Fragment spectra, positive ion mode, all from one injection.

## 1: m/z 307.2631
strong (>30%): 81.0700 [C6H9+] 95.0855 [C7H11+] 109.1012 [C8H13+]
medium (5-30%): 79.0543 [C6H7+] 83.0856 [C6H11+] 93.0700 [C7H9+] 107.0856 [C8H11+] 119.0855 [C9H11+] 121.1011 [C9H13+] 123.1169 [C9H15+] 131.0856 [C10H11+] 133.1012 [C10H13+] 135.1169 [C10H15+] 137.1326 [C10H17+] 145.1006 [C11H13+] 149.1326 [C11H17+] 159.1169 [C12H15+] 163.1482 [C12H19+] 173.1328 243.2108 [C18H27+ (loss of C2H8O2)] 261.2215 [C18H29O+ (loss of C2H6O)] 307.2630 [C20H35O2+ precursor]
Annotation: C20H35O2+; most likely C20H34O2 as [M+H]+. No structure assigned. (p = 0.97). Retention time: 7.0 min.

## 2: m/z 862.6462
strong (>30%): 85.1013 [C6H13+] 89.0598 [C4H9O2+]
medium (5-30%): 87.0442 [C4H7O2+] 97.1013 [C7H13+] 117.0910 [C6H13O2+] 133.0859 [C6H13O3+] 161.1172 [C8H17O3+] 177.1122 [C8H17O4+] 257.2475 [C16H33O2+] 301.2738 [C18H37O3+]
weak (<5%): 83.0857 [C6H11+] 99.1169 [C7H15+] 111.1169 [C8H15+] 169.1952 [C12H25+] 862.6485 [C43H92NO15+ precursor]
Annotation: C43H92NO15+; most likely C43H88O15 as [M+NH4]+. No structure assigned. This scan alone may not settle the call. (p = 0.87). Retention time: 7.0 min.
Possible structures for C43H88O15 [M+NH4]+ (probability): 0.26 CCCCCCCCCCCCCCCOCCOCCOCCOCCOCCOCCOCCOCCOCCOCCOCCOCCOCCOCCO; 0.74 something else

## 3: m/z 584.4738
strong (>30%): 85.1013 [C6H13+] 89.0598 [C4H9O2+]
medium (5-30%): 87.0442 [C4H7O2+] 97.1012 [C7H13+] 99.1168 [C7H15+] 111.1169 [C8H15+] 117.0910 [C6H13O2+] 133.0859 [C6H13O3+] 177.1121 [C8H17O4+] 257.2475 [C16H33O2+] 301.2741 [C18H37O3+]
weak (<5%): 83.0857 [C6H11+] 131.1067 [C7H15O2+]
Annotation: [M+NH4]+ of C30H62O9; a weak lead is CCCCCCCCOCCOCCOCCOCCOCCOCCOCCOCCOCCCCCC or something close to it. (p = 0.52). Retention time: 7.1 min.

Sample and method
Organism listed for the study: Homo sapiens
Instrument: Q Exactive
Study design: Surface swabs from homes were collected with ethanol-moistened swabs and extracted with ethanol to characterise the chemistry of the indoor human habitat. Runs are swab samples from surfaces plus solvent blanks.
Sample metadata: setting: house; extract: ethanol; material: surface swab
Dataset: Homechem LCMS data
Accession: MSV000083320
